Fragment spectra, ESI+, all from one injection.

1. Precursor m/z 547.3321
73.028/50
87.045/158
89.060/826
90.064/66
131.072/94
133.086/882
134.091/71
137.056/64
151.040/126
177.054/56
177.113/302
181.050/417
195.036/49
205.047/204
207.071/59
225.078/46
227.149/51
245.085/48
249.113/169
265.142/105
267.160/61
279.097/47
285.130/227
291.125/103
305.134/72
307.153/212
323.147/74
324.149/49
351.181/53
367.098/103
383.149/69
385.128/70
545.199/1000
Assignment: Best ion formula, uncertain: C24H51O13+. Class: Organooxygen compounds. It comes off at 233 s.
Annotated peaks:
  m/z 291.125 C16H19O5+
  m/z 267.160 C15H23O4+
  m/z 265.142 C15H21O4+
  m/z 249.113 C14H17O4+
  m/z 245.085 C14H13O4+
  m/z 225.078 C11H13O5+
  m/z 181.050 C9H9O4+
  m/z 177.113 C8H17O4+
  m/z 177.054 C10H9O3+
  m/z 151.040 C8H7O3+
  m/z 133.086 C6H13O3+
  m/z 131.072 C6H11O3+
  m/z 89.060 C4H9O2+
  m/z 87.045 C4H7O2+
  m/z 73.028 C3H5O2+

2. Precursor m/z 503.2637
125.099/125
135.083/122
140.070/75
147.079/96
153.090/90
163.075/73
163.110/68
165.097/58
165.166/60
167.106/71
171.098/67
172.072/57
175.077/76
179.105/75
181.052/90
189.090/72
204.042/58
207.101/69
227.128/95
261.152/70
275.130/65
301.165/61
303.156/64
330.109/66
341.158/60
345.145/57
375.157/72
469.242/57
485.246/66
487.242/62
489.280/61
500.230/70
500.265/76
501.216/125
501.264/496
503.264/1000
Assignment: Ion C26H40NaO8+, likely [M+Na]+ of C26H40O8; structure open. Another ion of the same compound would help confirm this. It comes off at 297 s.
Annotated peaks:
  m/z 503.264 precursor
  m/z 303.156 C16H24NaO4+
  m/z 275.130 C16H19O4+
  m/z 261.152 C16H21O3+
  m/z 181.052 C9H9O4+
  m/z 179.105 C9H16NaO2+
  m/z 175.077 C11H11O2+
  m/z 171.098 C7H16NaO3+
  m/z 165.166 C12H21+
  m/z 163.110 C9H16NaO+
  m/z 147.079 C8H12NaO+
  m/z 135.083 C9H11O+

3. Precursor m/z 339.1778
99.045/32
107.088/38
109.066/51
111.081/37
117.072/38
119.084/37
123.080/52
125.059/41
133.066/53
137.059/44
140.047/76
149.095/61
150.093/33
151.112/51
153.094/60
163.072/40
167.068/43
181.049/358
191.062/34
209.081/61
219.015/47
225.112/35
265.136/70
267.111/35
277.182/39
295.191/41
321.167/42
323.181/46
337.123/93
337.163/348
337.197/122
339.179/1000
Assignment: Mass differences fit H2O to 321.167. By mass alone: 107.088 C8H11+. It comes off at 237 s.

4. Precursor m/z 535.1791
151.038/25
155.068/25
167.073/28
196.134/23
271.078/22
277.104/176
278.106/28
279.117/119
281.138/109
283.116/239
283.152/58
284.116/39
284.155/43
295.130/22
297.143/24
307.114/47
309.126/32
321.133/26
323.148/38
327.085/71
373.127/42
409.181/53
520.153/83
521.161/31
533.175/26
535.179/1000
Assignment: Ranked ion formulas (unconfirmed): C24H32NaO12+ (score 0.09, explains 93%). Mass differences fit C6H10O5 to 373.127. It comes off at 200 s.

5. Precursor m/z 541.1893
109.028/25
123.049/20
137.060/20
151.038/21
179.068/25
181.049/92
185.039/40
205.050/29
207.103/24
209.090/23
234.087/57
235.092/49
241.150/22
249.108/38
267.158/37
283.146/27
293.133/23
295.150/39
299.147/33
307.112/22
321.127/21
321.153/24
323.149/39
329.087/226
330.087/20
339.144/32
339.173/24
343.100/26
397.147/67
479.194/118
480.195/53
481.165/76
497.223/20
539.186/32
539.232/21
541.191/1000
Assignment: Ion C23H34NaO13+, likely [M+Na]+ of C23H34O13; structure open. A better scan would help confirm this. It comes off at 224 s.
Annotated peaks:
  m/z 541.191 precursor
  m/z 481.165 C21H30NaO11+ (C2H4O2 lost)
  m/z 479.194 C22H32NaO10+ (CH2O3 lost)
  m/z 299.147 C13H24NaO6+
  m/z 207.103 C12H15O3+
  m/z 179.068 C8H12NaO3+
  m/z 151.038 C6H8NaO3+
  m/z 137.060 C8H9O2+

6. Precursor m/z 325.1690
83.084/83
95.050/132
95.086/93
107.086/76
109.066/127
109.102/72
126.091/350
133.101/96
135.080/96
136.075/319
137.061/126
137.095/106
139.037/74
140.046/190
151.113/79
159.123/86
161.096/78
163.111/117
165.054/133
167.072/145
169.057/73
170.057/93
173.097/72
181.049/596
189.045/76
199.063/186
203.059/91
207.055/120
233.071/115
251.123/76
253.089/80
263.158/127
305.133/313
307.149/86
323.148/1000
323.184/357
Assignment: By mass alone: 95.086 C7H11+, 83.084 C6H11+. It comes off at 232 s.

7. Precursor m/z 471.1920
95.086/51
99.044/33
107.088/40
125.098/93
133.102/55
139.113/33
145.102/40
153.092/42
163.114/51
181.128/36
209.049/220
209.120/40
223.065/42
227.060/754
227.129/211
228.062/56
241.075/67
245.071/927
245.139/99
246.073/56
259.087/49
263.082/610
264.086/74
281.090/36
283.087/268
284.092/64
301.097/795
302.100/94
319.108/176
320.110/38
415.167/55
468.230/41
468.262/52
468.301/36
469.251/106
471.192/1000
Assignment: Ranked ion formulas (unconfirmed): C21H32N2O8P+ (score 0.19, explains 94%). It comes off at 327 s.

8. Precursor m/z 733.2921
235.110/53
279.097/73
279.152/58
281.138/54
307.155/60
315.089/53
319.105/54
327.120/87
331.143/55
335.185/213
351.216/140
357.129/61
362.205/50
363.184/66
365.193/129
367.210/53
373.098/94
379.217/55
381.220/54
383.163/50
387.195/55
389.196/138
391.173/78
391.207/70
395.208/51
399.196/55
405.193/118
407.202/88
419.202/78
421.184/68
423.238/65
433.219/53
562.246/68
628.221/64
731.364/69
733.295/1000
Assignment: Ranked ion formulas (unconfirmed): C28H49N2O20+ (score 0.19, explains 96%). It comes off at 295 s.

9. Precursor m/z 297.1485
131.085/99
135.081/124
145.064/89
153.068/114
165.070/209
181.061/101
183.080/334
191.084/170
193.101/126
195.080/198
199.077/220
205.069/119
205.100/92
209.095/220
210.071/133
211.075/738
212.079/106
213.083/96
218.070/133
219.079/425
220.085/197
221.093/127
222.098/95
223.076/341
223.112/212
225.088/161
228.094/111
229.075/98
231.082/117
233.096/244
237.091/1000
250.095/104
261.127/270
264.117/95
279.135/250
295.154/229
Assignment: Ion C19H21O3+, likely [M+H]+ of C19H20O3; structure open. It comes off at 230 s.
Annotated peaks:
  m/z 261.127 C19H17O+ (2 H2O lost)
  m/z 237.091 C16H13O2+ (C3H8O lost)
  m/z 233.096 C17H13O+ (C2H8O2 lost)
  m/z 231.082 C17H11O+ (C2H10O2 lost)
  m/z 223.112 C16H15O+ (C3H6O2 lost)
  m/z 223.076 C15H11O2+ (C4H10O lost)
  m/z 219.079 C16H11O+ (C3H10O2 lost)
  m/z 211.075 C14H11O2+ (C5H10O lost)
  m/z 209.095 C15H13O+ (C4H8O2 lost)
  m/z 199.077 C13H11O2+ (C6H10O lost)
  m/z 195.080 C14H11O+ (C5H10O2 lost)
  m/z 193.101 C15H13+ (C4H8O3 lost)
  m/z 191.084 C15H11+ (C4H10O3 lost)
  m/z 183.080 C13H11O+ (C6H10O2 lost)
  m/z 165.070 C13H9+ (C6H12O3 lost)
  m/z 145.064 C10H9O+ (C9H12O2 lost)
  m/z 135.081 C9H11O+ (C10H10O2 lost)
  m/z 131.085 C10H11+ (C9H10O3 lost)

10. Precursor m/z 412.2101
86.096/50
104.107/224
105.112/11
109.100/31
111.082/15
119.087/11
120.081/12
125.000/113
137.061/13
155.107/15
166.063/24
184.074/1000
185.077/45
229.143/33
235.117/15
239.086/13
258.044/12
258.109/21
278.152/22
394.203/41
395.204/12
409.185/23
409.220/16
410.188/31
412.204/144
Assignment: A weak lead: LPC 9:1;O, C17H34NO8P, [M+H]+. It comes off at 219 s.
Annotated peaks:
  m/z 394.203 C17H33NO7P+ (H2O lost)
  m/z 184.074 C5H15NO4P+
  m/z 125.000 C2H6O4P+
  m/z 104.107 C5H14NO+
  m/z 86.096 C5H12N+

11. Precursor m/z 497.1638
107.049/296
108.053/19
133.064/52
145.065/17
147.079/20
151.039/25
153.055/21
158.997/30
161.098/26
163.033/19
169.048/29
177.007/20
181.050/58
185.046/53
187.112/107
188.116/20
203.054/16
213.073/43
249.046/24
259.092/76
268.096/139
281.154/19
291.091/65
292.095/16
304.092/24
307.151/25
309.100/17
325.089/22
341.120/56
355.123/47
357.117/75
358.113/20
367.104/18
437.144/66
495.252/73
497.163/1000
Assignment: Ranked ion formulas (unconfirmed): C18H29N2O14+ (score 0.12, explains 91%). Mass differences fit C2H4O2 to 437.144. It comes off at 250 s.

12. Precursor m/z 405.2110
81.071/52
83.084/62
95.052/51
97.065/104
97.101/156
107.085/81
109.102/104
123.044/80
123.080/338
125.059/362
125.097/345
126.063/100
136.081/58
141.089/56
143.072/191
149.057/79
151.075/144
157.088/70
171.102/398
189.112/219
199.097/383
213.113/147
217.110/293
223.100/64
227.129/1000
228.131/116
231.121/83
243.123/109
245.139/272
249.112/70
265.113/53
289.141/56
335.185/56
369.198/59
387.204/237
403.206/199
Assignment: Ranked ion formulas (unconfirmed): C19H33O9+ (score 0.75, explains 89%). If right, neutral C19H32O9, [M+H]+. Assuming C19H33O9+: fragment formulas: 387.204 C19H31O8+, 245.139 C12H21O5+, 243.123 C12H19O5+, 231.121 C11H19O5+, 227.129 C12H19O4+, 217.110 C10H17O5+, 213.113 C11H17O4+, 199.097 C10H15O4+, 189.112 C9H17O4+, 171.102 C9H15O3+, 157.088 C8H13O3+, 151.075 C9H11O2+, 143.072 C7H11O3+, 125.097 C8H13O+, 125.059 C7H9O2+, 123.080 C8H11O+, 123.044 C7H7O2+, 109.102 C8H13+, 107.085 C8H11+, 97.101 C7H13+, 97.065 C6H9O+, 83.084 C6H11+, 81.071 C6H9+. It comes off at 299 s.

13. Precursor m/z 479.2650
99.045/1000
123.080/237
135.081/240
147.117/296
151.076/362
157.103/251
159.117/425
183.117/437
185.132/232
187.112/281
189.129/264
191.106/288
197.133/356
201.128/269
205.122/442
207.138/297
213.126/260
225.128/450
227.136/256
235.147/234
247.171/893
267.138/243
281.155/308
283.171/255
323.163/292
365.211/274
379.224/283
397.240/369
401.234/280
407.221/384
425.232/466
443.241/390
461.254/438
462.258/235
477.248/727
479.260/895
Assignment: Ion C26H39O8+, likely [M+H]+ of C26H38O8; structure open. It comes off at 289 s.
Annotated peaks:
  m/z 461.254 C26H37O7+ (H2O lost)
  m/z 443.241 C26H35O6+ (2 H2O lost)
  m/z 425.232 C26H33O5+ (3 H2O lost)
  m/z 407.221 C26H31O4+ (H8O4 lost)
  m/z 401.234 C24H33O5+ (C2H6O3 lost)
  m/z 397.240 C25H33O4+ (CH6O4 lost)
  m/z 365.211 C24H29O3+ (C2H10O5 lost)
  m/z 283.171 C19H23O2+ (C7H16O6 lost)
  m/z 247.171 C16H23O2+
  m/z 235.147 C18H19+
  m/z 225.128 C16H17O+
  m/z 213.126 C15H17O+
  m/z 207.138 C13H19O2+
  m/z 205.122 C13H17O2+
  m/z 201.128 C14H17O+
  m/z 197.133 C15H17+
  m/z 191.106 C12H15O2+
  m/z 189.129 C13H17O+
  m/z 187.112 C13H15O+
  m/z 185.132 C14H17+
  m/z 183.117 C14H15+
  m/z 159.117 C12H15+
  m/z 157.103 C12H13+
  m/z 151.076 C9H11O2+
  m/z 147.117 C11H15+
  m/z 135.081 C9H11O+
  m/z 123.080 C8H11O+
  m/z 99.045 C5H7O2+

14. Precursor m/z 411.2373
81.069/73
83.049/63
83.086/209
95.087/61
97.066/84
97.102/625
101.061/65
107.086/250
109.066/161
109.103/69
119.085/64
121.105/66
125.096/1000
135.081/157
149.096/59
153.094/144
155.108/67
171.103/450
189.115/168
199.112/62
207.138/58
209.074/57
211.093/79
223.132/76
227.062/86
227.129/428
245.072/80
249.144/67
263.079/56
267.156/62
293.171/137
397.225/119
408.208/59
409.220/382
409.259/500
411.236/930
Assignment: By mass alone: 109.103 C8H13+, 97.102 C7H13+, 95.087 C7H11+, 83.086 C6H11+. It comes off at 326 s.

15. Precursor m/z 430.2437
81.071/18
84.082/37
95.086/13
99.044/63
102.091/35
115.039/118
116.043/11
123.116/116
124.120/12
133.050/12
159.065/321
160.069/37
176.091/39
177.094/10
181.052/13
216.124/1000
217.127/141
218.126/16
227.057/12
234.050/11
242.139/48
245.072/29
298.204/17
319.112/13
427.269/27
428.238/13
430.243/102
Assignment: [M+H]+ of C21H35NO8, probably COC(=O)CCC(=O)OCCN1C(C)(C)CC(OC(=O)CCC(=O)OC)CC1(C)C. Class: Carboxylic acids and derivatives. It comes off at 240 s.
Chance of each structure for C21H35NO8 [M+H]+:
  COC(=O)CCC(=O)OCCN1C(C)(C)CC(OC(=O)CCC(=O)OC)CC1(C)C 0.78
  none of these 0.22
Annotated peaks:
  m/z 430.243 precursor
  m/z 242.139 C12H20NO4+ (C9H16O4 lost)
  m/z 216.124 C10H18NO4+
  m/z 159.065 C7H11O4+ from *CCOC(=O)CCC(=O)OC
  m/z 123.116 C9H15+
  m/z 115.039 C5H7O3+ from *C(=O)CCC(=O)OC
  m/z 99.044 C5H7O2+

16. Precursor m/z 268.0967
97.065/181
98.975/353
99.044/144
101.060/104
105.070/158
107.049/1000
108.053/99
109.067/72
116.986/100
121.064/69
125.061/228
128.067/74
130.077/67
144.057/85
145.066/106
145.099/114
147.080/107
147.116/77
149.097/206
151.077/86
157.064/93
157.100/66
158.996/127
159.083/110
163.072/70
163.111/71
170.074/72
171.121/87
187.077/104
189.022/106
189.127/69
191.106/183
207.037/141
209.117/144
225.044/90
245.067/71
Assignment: Unknown. It comes off at 251 s.

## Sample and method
Organism: Homo sapiens
Instrument: maXis
Preparation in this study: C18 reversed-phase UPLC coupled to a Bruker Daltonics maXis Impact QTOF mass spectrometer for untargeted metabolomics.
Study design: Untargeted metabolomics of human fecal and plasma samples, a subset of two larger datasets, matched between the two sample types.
This injection: method: C18 RP-UPLC, Bruker maXis Impact
Project: ONR Fecal match - ONR Plasma match
Accession: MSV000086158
